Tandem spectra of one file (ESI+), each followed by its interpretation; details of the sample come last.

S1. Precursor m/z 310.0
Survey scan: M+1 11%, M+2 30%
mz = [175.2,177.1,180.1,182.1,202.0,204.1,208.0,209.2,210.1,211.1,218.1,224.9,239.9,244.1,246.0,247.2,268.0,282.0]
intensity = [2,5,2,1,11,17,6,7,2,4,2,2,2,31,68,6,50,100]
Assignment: Reads as inorganic or metal-containing ion. This scan alone may not settle the call. Retention time: 18 s. Energy setting: 35.

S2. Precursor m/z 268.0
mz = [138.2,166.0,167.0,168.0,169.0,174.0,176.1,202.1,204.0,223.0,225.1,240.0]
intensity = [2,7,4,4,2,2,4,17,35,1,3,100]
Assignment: Reads as inorganic or metal-containing ion. This scan alone may not settle the call. Retention time: 7 s. Energy setting: 35.

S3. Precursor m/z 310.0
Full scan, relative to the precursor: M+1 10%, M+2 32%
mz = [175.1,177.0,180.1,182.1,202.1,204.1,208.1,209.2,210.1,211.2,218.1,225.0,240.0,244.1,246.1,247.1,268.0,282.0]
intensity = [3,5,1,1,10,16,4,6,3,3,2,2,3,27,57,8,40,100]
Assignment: Reads as inorganic or metal-containing ion. This scan alone may not settle the call. Retention time: 20 s. Energy setting: 35.

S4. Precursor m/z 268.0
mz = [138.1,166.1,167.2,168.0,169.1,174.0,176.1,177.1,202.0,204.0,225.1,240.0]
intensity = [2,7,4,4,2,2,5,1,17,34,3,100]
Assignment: Reads as inorganic or metal-containing ion. This scan alone may not settle the call. Retention time: 10 s. Energy setting: 35.

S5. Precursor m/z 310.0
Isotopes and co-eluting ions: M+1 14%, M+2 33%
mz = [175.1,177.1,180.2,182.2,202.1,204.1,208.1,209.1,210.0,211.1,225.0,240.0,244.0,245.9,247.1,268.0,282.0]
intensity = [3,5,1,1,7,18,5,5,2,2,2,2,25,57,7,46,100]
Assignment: Reads as inorganic or metal-containing ion. This scan alone may not settle the call. Retention time: 17 s. Energy setting: 35.

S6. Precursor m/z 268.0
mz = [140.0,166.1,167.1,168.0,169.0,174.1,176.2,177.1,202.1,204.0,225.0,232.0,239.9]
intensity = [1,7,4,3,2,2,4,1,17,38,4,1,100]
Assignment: Reads as inorganic or metal-containing ion. This scan alone may not settle the call. Retention time: 16 s. Energy setting: 35.

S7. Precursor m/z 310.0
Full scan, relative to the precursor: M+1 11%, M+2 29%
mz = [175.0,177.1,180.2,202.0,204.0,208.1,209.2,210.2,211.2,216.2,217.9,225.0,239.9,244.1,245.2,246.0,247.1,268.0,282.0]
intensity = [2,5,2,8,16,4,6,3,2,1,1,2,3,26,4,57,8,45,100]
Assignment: Reads as inorganic or metal-containing ion. This scan alone may not settle the call. Retention time: 21 s. Energy setting: 35.

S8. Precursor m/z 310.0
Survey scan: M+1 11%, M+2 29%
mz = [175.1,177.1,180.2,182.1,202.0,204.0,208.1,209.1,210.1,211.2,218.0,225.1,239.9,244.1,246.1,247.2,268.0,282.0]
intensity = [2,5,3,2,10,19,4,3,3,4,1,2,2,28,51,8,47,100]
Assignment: Reads as inorganic or metal-containing ion. This scan alone may not settle the call. Retention time: 15 s. Energy setting: 35.

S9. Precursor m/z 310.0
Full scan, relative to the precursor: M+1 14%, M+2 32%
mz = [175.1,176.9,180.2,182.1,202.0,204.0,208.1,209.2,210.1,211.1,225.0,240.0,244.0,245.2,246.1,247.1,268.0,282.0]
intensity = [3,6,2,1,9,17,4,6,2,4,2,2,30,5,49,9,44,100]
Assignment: Reads as inorganic or metal-containing ion. This scan alone may not settle the call. Retention time: 12 s. Energy setting: 35.

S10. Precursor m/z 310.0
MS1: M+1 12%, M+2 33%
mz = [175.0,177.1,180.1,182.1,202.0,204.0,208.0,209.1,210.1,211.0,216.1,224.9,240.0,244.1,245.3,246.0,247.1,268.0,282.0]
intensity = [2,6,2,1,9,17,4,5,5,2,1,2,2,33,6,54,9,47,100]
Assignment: Reads as inorganic or metal-containing ion. This scan alone may not settle the call. Retention time: 8 s. Energy setting: 35.

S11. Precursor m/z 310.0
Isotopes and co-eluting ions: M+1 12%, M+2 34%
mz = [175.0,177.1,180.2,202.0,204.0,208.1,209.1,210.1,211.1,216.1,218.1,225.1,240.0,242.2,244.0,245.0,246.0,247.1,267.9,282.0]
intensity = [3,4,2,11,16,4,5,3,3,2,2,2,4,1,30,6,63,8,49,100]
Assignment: Reads as inorganic or metal-containing ion. This scan alone may not settle the call. Retention time: 9 s. Energy setting: 35.

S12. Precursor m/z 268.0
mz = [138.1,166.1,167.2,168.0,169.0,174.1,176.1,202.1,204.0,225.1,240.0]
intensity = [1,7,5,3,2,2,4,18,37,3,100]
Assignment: Reads as inorganic or metal-containing ion. This scan alone may not settle the call. Retention time: 2 s. Energy setting: 35.

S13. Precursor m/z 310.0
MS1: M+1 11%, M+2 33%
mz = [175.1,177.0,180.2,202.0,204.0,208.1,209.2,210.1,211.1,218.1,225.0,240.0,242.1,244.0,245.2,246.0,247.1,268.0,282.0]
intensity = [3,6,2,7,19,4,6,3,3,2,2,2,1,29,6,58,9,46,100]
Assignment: Reads as inorganic or metal-containing ion. This scan alone may not settle the call. Retention time: 11 s. Energy setting: 35.

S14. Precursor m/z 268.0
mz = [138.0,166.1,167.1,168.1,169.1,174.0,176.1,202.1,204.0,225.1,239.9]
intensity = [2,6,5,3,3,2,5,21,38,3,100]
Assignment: Reads as inorganic or metal-containing ion. This scan alone may not settle the call. Retention time: 11 s. Energy setting: 35.

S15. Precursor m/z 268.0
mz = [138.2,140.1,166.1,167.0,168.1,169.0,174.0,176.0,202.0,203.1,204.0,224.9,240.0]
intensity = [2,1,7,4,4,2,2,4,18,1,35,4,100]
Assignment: Reads as inorganic or metal-containing ion. This scan alone may not settle the call. Retention time: 13 s. Energy setting: 35.

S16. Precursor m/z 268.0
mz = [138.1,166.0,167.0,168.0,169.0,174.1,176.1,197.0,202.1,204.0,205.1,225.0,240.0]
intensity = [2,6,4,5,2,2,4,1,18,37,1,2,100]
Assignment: Reads as inorganic or metal-containing ion. This scan alone may not settle the call. Retention time: 19 s. Energy setting: 35.

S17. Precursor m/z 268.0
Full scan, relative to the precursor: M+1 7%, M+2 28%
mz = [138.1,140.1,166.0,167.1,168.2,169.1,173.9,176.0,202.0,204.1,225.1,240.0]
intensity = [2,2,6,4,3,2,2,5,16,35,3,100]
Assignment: Reads as inorganic or metal-containing ion. This scan alone may not settle the call. Retention time: 17 s. Energy setting: 35.

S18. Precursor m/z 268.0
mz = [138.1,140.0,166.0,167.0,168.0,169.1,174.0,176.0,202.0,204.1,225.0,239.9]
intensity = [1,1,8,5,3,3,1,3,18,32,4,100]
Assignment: Reads as inorganic or metal-containing ion. Retention time: 21 s. Energy setting: 35.

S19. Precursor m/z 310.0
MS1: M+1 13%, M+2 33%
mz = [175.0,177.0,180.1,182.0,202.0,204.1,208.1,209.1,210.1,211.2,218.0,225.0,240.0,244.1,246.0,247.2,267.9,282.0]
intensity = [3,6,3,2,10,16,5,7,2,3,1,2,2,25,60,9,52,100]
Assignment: Reads as inorganic or metal-containing ion. This scan alone may not settle the call. Retention time: 14 s. Energy setting: 35.

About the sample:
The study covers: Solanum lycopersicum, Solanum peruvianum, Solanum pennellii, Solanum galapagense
Mass spectrometer: LTQ-FT (Thermo Fisher Scientific)
Sample metadata: cultivar: Micro-Tom; tissue: fruit; organism: Solanum lycopersicum
Title: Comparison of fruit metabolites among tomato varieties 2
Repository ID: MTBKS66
